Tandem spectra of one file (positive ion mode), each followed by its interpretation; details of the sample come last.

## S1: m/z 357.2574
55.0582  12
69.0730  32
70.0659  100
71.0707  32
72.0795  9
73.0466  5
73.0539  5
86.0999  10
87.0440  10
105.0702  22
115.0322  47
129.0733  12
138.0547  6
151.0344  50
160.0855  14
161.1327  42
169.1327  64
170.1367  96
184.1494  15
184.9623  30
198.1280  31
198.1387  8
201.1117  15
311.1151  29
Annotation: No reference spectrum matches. Formula: undetermined. Low-mass fragments fit 161.1327 C12H17+, 105.0702 C8H9+, 87.0440 C4H7O2+, 70.0659 C4H8N+. RT = 15.3 min

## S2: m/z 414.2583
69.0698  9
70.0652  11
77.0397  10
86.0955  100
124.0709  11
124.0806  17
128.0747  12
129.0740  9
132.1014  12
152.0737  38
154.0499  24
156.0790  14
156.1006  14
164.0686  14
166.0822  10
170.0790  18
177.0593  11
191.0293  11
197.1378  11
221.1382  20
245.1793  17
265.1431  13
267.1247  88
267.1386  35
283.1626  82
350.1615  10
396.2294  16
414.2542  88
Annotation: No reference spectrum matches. Formula: undetermined. Low-mass fragments fit 86.0955 C5H12N+, 77.0397 C6H5+, 70.0652 C4H8N+, 69.0698 C5H9+. RT = 15.3 min

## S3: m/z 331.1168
137.0595  16 "C8H9O2+"
152.0630  29 "C12H8+•"
153.0695  46 "C12H9+"
154.0750  12
161.0593  35 "C10H9O2+"
164.0612  18 "C13H8+•"
165.0694  90 "C13H9+"
181.0650  45 "C13H9O+"
182.0737  28 "C13H10O+•"
186.0940  10
189.0535  11 "C11H9O3+"
193.0630  44
194.0728  12 "C14H10O+•"
197.0604  10 "C13H9O2+"
209.0591  19 "C14H9O2+"
210.0666  41 "C14H10O2+•"
213.0906  14 "C14H13O2+"
221.0596  36 "C15H9O2+"
225.0891  70
238.0655  13
239.0709  13 "C15H11O3+ loss of C3H8O3"
241.0817  20
253.0846  100 "C16H13O3+ loss of C2H6O3"
254.0966  13
269.0787  16
281.0793  10 "C17H13O4+ loss of CH6O2"
285.1101  20
313.0988  10
Annotation: Tentatively Ficusal, COc1cc(C2Oc3c(OC)cc(C=O)cc3C2CO)ccc1O or a related isomer (C18H18O6, [M+H]+). RT = 15.3 min.
Candidates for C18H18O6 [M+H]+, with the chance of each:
- Ficusal, COc1cc(C2Oc3c(OC)cc(C=O)cc3C2CO)ccc1O, p=0.27
- COc1cc(O)cc(C2Oc3c(OC)cc(C=O)cc3C2CO)c1, p=0.04
- not listed, p=0.69

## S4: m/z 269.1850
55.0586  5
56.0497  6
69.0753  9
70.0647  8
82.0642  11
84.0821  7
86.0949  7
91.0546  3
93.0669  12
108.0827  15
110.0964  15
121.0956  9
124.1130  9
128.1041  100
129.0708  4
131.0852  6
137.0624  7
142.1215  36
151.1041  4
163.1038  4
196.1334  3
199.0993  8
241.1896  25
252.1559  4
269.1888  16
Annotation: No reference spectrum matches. Formula: undetermined. Low-mass fragments fit 124.1130 C8H14N+, 110.0964 C7H12N+, 70.0647 C4H8N+, 56.0497 C3H6N+. RT = 15.3 min

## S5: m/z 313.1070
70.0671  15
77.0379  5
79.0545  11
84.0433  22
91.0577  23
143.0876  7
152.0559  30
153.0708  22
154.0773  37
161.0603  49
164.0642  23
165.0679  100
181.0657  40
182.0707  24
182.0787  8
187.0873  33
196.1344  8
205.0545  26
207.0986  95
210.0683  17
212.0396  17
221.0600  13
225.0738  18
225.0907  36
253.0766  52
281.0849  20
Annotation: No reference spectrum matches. Formula: undetermined. Losses from the precursor: C5H8O4 to 181.0657. Low-mass fragments fit 79.0545 C6H7+. RT = 15.3 min

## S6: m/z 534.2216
72.0868  6
86.0988  21
117.0664  5 "C4H9N2O2+"
130.0670  6
132.0806  37 "C9H10N+"
136.0785  37
157.1316  17
178.0857  100 "C10H12NO2+"
185.1296  34 "C9H17N2O2+"
187.0865  7 "C11H11N2O+"
256.1665  19 "C12H22N3O3+"
266.0736  5
289.1524  11
296.1318  6
298.2125  14
306.1270  9 "C23H16N+"
329.1423  9
329.1621  9
341.1477  48
341.1640  28 "C23H21N2O+"
369.1410  22 "C27H17N2+"
369.2481  3
375.1480  3
516.1823  42
Annotation: Ion formula probably C29H32N3O7+. RT = 15.2 min

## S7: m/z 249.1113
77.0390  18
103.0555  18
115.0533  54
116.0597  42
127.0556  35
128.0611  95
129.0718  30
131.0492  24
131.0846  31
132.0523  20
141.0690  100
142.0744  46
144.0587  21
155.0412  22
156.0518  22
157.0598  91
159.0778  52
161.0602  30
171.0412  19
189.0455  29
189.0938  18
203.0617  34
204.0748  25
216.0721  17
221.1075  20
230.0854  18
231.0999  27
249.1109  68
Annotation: Ion formula C14H17O4+; adduct and structure open. A better scan would help confirm this. Much of the strong signal is not assigned to this ion. RT = 15.3 min

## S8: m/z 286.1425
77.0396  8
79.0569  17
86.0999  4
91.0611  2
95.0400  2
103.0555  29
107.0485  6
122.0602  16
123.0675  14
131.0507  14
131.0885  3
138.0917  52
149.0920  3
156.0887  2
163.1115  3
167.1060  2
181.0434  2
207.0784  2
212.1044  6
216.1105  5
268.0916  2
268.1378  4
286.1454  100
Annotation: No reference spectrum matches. Formula: undetermined. Low-mass fragments fit 149.0920 C5H13N2O3+, 77.0396 C6H5+. RT = 15.3 min

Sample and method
Source given for the study: vinegar
Mass spectrometer: Agilent 5977B,  TripleTOF5600
Material: commercial vinegar
Study: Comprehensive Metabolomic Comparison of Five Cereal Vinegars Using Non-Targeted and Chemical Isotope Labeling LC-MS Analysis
Tags: GC-MS, LC-MS
